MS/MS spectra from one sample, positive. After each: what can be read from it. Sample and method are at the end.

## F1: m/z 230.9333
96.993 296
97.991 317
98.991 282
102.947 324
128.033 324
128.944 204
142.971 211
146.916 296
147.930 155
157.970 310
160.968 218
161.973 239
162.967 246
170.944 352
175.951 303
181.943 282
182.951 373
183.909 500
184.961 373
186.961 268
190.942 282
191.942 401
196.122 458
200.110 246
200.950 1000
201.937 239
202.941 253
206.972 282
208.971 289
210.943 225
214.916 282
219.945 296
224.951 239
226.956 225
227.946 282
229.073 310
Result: Reads as inorganic or metal-containing ion. Confidence 0.65. Elutes at 48.2 min.

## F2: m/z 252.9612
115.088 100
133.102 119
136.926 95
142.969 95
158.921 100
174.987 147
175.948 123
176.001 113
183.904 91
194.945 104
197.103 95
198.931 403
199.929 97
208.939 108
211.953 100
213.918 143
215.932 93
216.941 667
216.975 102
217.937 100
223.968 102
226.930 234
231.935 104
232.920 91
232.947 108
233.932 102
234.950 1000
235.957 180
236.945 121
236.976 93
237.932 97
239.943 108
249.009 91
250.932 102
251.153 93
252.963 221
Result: Reads as inorganic or metal-containing ion. Confidence 0.65. Elutes at 48.4 min.

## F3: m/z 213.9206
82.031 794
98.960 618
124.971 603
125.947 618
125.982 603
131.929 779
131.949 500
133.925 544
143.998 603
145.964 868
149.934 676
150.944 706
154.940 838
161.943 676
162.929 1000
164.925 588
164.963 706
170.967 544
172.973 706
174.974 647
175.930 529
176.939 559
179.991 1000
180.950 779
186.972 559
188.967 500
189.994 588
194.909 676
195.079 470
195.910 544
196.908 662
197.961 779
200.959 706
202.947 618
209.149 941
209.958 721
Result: Reads as inorganic or metal-containing ion. Confidence 0.65. Elutes at 48.5 min.

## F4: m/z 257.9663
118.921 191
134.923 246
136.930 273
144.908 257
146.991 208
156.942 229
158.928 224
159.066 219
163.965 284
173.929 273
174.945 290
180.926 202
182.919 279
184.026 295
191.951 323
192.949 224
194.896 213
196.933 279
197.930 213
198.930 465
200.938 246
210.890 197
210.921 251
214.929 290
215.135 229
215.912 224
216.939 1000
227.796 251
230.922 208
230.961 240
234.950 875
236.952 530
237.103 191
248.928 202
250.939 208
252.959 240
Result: Reads as inorganic or metal-containing ion. Confidence 0.65. Elutes at 48.6 min.

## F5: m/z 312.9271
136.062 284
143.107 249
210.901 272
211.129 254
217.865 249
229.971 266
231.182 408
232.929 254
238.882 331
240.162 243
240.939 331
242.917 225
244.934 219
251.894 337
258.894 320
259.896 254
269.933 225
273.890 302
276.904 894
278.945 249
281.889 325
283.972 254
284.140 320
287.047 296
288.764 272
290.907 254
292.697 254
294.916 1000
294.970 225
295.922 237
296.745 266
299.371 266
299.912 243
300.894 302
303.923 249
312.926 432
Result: Reads as inorganic or metal-containing ion. Confidence 0.65. Elutes at 48.7 min.

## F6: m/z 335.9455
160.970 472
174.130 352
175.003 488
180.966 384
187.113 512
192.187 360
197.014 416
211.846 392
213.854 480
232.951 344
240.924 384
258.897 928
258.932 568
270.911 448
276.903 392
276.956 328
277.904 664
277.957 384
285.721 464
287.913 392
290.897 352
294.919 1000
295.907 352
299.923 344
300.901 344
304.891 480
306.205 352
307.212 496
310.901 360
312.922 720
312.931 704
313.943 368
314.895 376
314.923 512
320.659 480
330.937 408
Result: Reads as inorganic or metal-containing ion. Confidence 0.65. Elutes at 48.7 min.

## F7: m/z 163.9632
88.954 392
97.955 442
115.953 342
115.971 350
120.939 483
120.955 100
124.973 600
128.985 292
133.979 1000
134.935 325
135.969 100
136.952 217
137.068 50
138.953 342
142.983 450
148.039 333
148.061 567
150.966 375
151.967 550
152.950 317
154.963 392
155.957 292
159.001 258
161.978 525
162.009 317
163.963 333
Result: Reads as inorganic or metal-containing ion. Confidence 0.65. Elutes at 48.8 min.

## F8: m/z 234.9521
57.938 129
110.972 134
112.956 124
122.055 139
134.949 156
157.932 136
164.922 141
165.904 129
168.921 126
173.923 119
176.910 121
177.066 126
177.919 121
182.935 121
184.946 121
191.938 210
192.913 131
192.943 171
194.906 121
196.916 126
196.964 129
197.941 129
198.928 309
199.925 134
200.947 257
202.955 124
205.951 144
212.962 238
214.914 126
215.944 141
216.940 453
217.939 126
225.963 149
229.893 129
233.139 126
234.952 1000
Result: Reads as inorganic or metal-containing ion. Confidence 0.65. Elutes at 48.9 min.

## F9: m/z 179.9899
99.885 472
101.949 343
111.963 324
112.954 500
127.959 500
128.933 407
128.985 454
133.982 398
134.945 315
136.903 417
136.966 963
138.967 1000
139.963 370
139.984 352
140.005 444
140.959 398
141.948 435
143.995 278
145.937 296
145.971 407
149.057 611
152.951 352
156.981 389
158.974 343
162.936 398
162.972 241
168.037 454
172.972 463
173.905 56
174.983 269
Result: Reads as inorganic or metal-containing ion. Confidence 0.65. Elutes at 49.0 min.

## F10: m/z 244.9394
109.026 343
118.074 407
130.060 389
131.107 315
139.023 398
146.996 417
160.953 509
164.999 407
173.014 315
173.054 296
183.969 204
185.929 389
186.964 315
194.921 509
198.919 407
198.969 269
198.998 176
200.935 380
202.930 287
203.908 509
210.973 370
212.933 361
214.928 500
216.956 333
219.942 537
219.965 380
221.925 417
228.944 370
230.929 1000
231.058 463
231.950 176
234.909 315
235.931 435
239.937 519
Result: Reads as inorganic or metal-containing ion. Confidence 0.65. Elutes at 49.0 min.

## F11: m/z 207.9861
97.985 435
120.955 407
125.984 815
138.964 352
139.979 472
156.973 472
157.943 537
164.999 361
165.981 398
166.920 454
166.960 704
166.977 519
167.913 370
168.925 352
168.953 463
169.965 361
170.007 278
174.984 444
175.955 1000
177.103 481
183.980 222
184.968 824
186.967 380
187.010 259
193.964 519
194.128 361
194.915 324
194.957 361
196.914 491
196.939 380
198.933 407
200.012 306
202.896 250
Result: Reads as inorganic or metal-containing ion. Confidence 0.65. Elutes at 49.0 min.

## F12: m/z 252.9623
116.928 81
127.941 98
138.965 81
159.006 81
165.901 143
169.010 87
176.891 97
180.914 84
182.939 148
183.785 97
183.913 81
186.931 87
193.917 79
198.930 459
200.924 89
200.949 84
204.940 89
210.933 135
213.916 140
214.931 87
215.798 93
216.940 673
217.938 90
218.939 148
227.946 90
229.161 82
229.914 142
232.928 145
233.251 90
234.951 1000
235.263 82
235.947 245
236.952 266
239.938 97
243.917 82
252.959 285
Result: Reads as inorganic or metal-containing ion. Confidence 0.65. Elutes at 49.1 min.

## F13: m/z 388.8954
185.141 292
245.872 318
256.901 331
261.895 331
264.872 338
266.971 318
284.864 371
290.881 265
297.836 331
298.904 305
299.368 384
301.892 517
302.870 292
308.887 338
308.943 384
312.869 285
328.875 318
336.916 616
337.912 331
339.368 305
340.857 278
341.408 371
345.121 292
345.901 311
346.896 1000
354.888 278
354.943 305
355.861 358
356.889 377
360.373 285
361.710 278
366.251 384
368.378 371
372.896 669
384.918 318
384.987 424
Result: Reads as inorganic or metal-containing ion. Confidence 0.65. Elutes at 49.1 min.

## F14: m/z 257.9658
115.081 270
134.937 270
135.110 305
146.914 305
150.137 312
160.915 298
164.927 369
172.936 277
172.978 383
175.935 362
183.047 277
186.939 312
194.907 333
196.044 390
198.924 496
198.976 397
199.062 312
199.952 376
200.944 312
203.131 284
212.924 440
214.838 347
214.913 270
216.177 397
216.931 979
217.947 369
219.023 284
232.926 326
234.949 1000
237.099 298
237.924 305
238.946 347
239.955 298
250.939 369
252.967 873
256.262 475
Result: Reads as inorganic or metal-containing ion. Confidence 0.65. Elutes at 49.1 min.

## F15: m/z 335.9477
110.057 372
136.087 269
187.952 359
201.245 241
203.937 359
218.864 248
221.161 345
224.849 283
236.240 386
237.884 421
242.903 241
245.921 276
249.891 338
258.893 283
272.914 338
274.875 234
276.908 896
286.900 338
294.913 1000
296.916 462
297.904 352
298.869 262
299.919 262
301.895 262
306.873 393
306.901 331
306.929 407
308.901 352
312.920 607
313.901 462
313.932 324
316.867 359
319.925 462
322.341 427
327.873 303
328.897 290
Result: Reads as inorganic or metal-containing ion. Confidence 0.65. Elutes at 49.3 min.

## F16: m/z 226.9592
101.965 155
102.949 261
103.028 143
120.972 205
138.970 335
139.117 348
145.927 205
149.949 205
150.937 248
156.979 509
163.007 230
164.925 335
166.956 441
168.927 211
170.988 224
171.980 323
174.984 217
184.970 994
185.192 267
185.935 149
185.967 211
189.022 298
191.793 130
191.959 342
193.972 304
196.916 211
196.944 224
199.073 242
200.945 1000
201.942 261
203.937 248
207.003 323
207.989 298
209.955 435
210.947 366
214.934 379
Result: Reads as inorganic or metal-containing ion. Confidence 0.65. Elutes at 49.4 min.

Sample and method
Source: Mus musculus
MS platform: maXis
Study design: Mass spectrometry of mouse samples from a maternal immune stimulation model of autism. Samples cover feces, intestine, cecum, brain and serum, plus plant feed and control runs.
Sample: material: feces
Study: Autism MIA mouse model 20140808
Tags: proteomics
MassIVE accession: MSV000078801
